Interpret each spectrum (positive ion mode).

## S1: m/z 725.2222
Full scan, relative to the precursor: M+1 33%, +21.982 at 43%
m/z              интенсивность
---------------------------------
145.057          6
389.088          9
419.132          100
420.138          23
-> Tentatively Natsudaidain 3-(4-O-3-hydroxy-3-methylglutaroylglucoside), COc1ccc(-c2oc3c(OC)c(OC)c(OC)c(OC)c3c(=O)c2OC2OC(CO)C(OC(=O)CC(C)(O)CC(=O)O)C(O)C2O)cc1OC or a related isomer (C33H40O18, [M+H]+). Class: Flavonoids. Estimated probability 0.52. Observed at 0.3 min. Energy setting: 20.
Fragment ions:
- 389.088: C19H17O9+
- 419.132: C21H23O9+
Chance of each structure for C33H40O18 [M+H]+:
- Natsudaidain 3-(4-O-3-hydroxy-3-methylglutaroylglucoside), COc1ccc(-c2oc3c(OC)c(OC)c(OC)c(OC)c3c(=O)c2OC2OC(CO)C(OC(=O)CC(C)(O)CC(=O)O)C(O)C2O)cc1OC, p=0.43
- COc1ccc(-c2oc3c(OC)c(OC)c(OC)c(OC)c3c(=O)c2OC2OC(COC(=O)CC(C)(O)CC(=O)O)C(O)C(O)C2O)cc1OC, p=0.36
- none of these, p=0.21

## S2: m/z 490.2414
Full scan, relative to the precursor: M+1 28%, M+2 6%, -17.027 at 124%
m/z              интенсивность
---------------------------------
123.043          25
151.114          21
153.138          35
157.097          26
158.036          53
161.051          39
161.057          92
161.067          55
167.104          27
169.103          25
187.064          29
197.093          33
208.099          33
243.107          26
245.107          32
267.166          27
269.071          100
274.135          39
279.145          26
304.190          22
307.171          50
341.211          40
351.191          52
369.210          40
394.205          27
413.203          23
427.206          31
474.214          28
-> Tentative composition C26H36NO8+. Another ion of the same compound would help confirm this. Observed at 0.3 min. Energy setting: 20.

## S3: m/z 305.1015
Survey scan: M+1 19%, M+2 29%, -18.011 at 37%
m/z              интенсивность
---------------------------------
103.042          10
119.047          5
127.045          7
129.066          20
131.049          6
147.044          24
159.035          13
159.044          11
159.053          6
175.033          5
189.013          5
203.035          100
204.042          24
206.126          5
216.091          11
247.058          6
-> [M+H]+ of C16H16O6; best candidate, uncertain: Oxypeucedanin, CC(C)(O)C(O)COc1c2ccoc2cc2oc(=O)ccc12. Class: Coumarins and derivatives. Estimated probability 0.56. Observed at 0.3 min. Energy setting: 20.
Fragment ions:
- 131.049: C9H7O+
- 147.044: C9H7O2+
- 159.044: C10H7O2+
- 203.035: C11H7O4+
- 204.042: C11H8O4+•
Chance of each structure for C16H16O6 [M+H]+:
- Oxypeucedanin, CC(C)(O)C(O)COc1c2ccoc2cc2oc(=O)ccc12, p=0.56
- Heraclenol, CC(C)(O)C(O)COc1c2occc2cc2ccc(=O)oc12, p=0.12
- 3-(2,3-dihydroxy-3-methylbutoxy)furo[3,2-g]chromen-7-one, CC(C)(O)C(O)COc1coc2cc3oc(=O)ccc3cc12, p=0.05
- none of these, p=0.27

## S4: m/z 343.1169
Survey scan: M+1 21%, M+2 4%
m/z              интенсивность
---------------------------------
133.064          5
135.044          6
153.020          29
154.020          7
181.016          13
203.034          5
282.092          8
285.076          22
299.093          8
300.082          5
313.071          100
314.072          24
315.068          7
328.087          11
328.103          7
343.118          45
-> Ion C19H19O6+, likely [M+H]+ of C19H18O6; structure open. This scan alone may not settle the call. Estimated probability 0.76. Observed at 0.4 min. Energy setting: 20.
Fragment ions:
- 135.044: C8H7O2+
- 203.034: C11H7O4+
- 285.076: C16H13O5+ loss of C3H6O
- 299.093: C17H15O5+ loss of C2H4O
- 313.071: C17H13O6+ loss of C2H6
- 343.118: C19H19O6+ precursor
Chance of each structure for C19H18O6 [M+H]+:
- 6-Demethoxytangeretin, COc1ccc(-c2cc(=O)c3c(OC)cc(OC)c(OC)c3o2)cc1, p=0.06
- Scutellarein tetramethyl ether, COc1ccc(-c2cc(=O)c3c(OC)c(OC)c(OC)cc3o2)cc1, p=0.06
- none of these, p=0.88

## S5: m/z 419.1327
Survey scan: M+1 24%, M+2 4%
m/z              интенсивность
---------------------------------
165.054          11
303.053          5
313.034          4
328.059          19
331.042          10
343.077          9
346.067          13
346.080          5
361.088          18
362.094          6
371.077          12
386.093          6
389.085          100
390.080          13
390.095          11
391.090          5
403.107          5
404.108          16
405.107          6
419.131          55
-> Ion C21H23O9+, likely [M+H]+ of C21H22O9; structure open. Class: Flavonoids. This scan alone may not settle the call. Estimated probability 0.78. Observed at 0.5 min. Energy setting: 20.
Fragment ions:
- 165.054: C9H9O3+
- 328.059: C17H12O7+•
- 346.067: C17H14O8+•
- 371.077: C19H15O8+ loss of C2H8O
- 389.085: C19H17O9+ loss of C2H6
- 390.095: C19H18O9+•
- 404.108: C20H20O9+•
- 419.131: C21H23O9+ precursor
Chance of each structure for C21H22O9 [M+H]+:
- Natsudaidain, COc1ccc(-c2oc3c(OC)c(OC)c(OC)c(OC)c3c(=O)c2O)cc1OC, p=0.33
- COc1ccc(-c2oc3c(OC)c(OC)c(OC)c(O)c3c(=O)c2OC)cc1OC, p=0.03
- none of these, p=0.64

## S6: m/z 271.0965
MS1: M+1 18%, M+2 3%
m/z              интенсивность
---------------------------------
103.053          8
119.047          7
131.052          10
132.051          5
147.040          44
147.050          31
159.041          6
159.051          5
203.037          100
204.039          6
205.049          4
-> Ion formula C16H15O4+; adduct and structure open. This scan alone may not settle the call. Much of the strong signal is not assigned to this ion. Observed at 0.7 min. Energy setting: 20.

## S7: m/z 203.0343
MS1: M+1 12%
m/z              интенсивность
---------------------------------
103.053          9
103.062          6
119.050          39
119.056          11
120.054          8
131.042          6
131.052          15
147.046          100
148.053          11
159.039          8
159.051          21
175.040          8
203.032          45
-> Ion formula C11H7O4+; adduct and structure open. Possibly formed in the source. Much of the strong signal is not assigned to this ion. Observed at 0.8 min. Energy setting: 20.

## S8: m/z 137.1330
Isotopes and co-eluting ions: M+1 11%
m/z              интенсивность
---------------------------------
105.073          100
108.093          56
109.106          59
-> Tentative composition C10H17+. Possibly formed in the source. Much of the strong signal is not assigned to this ion. Observed at 1.6 min. Energy setting: 20.

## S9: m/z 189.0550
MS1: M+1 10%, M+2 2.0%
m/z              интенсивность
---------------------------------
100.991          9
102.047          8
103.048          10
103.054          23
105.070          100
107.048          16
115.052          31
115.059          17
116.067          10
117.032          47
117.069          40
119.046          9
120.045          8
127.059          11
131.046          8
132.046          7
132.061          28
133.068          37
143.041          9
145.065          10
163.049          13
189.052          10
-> Tentative composition C11H9O3+. Estimated probability 0.55. Observed at 1.6 min. Energy setting: 20.
Fragment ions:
- 103.054: C8H7+ loss of C3H2O3
- 105.070: C8H9+ loss of C3O3
- 107.048: C7H7O+ loss of C4H2O2
- 117.032: C8H5O+ loss of C3H4O2
- 117.069: C9H9+ loss of C2O3
- 145.065: C10H9O+ loss of CO2
Chance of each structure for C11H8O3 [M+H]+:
- 4',5'-Dihydropsoralen, O=c1ccc2cc3c(cc2o1)OCC3, p=0.13
- 3-(furan-3-yl)-6-methylcyclohexa-3,5-diene-1,2-dione, CC1=CC=C(c2ccoc2)C(=O)C1=O, p=0.08
- 6-methyl-2-oxochromene-3-carbaldehyde, Cc1ccc2oc(=O)c(C=O)cc2c1, p=0.04
- none of these, p=0.75

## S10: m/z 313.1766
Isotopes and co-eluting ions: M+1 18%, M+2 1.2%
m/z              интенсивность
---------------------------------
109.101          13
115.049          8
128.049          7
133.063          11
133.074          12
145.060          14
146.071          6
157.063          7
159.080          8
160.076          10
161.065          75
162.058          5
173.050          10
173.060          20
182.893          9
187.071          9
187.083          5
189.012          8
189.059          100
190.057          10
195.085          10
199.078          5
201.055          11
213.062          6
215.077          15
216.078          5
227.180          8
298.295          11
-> Tentative composition C18H26NaO3+. Another ion of the same compound would help confirm this. Much of the strong signal is not assigned to this ion. Observed at 1.7 min. Energy setting: 20.

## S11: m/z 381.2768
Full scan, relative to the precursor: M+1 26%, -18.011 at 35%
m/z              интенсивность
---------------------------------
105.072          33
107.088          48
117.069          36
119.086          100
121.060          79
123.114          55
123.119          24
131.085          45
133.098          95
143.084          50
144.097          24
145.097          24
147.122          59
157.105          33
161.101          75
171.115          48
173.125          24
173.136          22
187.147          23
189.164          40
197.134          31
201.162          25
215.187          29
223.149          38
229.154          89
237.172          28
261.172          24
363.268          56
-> Tentative composition C26H37O2+. Much of the strong signal is not assigned to this ion. Observed at 2.7 min. Energy setting: 20.

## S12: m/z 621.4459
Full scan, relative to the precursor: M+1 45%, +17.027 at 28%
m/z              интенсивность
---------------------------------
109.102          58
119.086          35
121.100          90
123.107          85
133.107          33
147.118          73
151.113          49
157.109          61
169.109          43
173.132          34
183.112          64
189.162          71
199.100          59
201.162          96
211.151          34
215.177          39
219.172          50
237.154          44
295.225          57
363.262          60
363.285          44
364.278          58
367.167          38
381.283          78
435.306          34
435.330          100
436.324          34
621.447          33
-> Small ions: 173.132 C13H17+, 147.118 C11H15+, 119.086 C9H11+, 109.102 C8H13+. Observed at 2.7 min. Energy setting: 20.

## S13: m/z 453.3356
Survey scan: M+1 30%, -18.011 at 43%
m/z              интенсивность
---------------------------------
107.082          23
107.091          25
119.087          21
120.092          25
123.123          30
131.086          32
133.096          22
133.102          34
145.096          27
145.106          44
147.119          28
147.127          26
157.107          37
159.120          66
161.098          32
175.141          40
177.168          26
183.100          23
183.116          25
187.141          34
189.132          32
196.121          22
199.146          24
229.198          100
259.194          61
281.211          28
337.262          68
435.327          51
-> Tentative composition C30H45O3+. Much of the strong signal is not assigned to this ion. Observed at 2.7 min. Energy setting: 20.

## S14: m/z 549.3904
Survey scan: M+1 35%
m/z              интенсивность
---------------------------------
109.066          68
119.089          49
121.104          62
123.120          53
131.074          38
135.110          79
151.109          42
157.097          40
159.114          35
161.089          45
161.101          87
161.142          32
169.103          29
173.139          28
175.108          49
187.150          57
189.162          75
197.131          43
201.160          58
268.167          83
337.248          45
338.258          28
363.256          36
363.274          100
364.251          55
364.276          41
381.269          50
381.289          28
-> Small ions: 173.139 C7H17N4O+, 109.066 C7H9O+. Observed at 2.7 min. Energy setting: 20.

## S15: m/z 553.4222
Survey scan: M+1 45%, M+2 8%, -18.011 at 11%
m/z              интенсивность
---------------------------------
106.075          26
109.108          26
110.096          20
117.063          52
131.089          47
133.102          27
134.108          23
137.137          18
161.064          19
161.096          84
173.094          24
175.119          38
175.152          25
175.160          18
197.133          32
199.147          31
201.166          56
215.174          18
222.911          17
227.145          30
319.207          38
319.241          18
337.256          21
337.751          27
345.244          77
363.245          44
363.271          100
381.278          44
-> Small ions: 133.102 C10H13+, 110.096 C7H12N+. Observed at 2.9 min. Energy setting: 20.

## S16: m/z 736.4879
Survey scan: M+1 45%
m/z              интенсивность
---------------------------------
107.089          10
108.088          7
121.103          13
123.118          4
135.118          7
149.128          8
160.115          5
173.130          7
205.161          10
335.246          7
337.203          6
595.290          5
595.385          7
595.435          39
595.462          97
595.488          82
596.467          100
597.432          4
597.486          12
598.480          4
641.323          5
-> Ion C41H71NO8P+, likely [M+H]+ of C41H70NO8P; structure open. Class: Glycerophospholipids. This scan alone may not settle the call. Estimated probability 0.92. Observed at 3.6 min. Energy setting: 20.
Fragment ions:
- 123.118: C9H15+
- 337.203: C19H29O5+
- 597.486: C39H65O4+

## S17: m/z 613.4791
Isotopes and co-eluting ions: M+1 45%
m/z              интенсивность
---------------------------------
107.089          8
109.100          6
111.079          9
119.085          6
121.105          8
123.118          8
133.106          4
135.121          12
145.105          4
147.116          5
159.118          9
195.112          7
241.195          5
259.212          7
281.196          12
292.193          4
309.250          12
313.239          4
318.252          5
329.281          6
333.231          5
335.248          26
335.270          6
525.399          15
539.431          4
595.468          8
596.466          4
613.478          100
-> Tentative composition C39H65O5+. This scan alone may not settle the call. Observed at 3.8 min. Energy setting: 20.

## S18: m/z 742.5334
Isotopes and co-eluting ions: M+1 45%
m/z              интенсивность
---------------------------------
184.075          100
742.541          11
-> Tentative composition C41H77NO8P+. Class: Glycerophospholipids. Estimated probability 0.80. Observed at 3.8 min. Energy setting: 20.

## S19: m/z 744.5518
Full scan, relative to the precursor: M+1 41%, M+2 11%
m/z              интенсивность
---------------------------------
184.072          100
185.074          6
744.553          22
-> Ion formula C41H79NO8P+; adduct and structure open. Class: Glycerophospholipids. This scan alone may not settle the call. Estimated probability 0.98. Observed at 4.0 min. Energy setting: 20.
Fragment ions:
- 184.072: C5H15NO4P+
- 744.553: C41H79NO8P+ precursor

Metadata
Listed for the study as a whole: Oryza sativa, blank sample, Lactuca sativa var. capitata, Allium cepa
Acquired on: Waters Xevo G2 Q-Tof
Run details: biomaterial provider: Hoshi University; organism: Citrus sphaerocarpa; tissue: pericarp
Title: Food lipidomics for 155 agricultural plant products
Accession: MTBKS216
